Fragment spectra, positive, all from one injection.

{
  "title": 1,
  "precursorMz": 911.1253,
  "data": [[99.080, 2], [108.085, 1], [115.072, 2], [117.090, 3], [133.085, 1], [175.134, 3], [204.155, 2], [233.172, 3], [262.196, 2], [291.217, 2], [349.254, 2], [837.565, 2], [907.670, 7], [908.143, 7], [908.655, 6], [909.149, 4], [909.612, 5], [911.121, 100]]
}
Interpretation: Low-mass fragments fit 99.080 C6H11O+. Retention 509 s.

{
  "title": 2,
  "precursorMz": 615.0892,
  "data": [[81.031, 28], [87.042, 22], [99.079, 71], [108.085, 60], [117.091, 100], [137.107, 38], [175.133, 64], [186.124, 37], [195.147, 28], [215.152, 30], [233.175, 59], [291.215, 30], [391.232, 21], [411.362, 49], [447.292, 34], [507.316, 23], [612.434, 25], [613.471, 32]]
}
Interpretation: Low-mass fragments fit 137.107 C8H13N2+, 117.091 C6H13O2+. Retention 509 s.

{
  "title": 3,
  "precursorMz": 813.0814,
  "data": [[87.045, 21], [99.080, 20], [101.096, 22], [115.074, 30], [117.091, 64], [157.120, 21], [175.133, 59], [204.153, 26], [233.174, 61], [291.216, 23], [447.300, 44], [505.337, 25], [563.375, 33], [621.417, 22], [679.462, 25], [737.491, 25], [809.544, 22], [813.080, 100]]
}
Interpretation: Low-mass fragments fit 99.080 C6H11O+, 87.045 C4H7O2+. Retention 510 s.
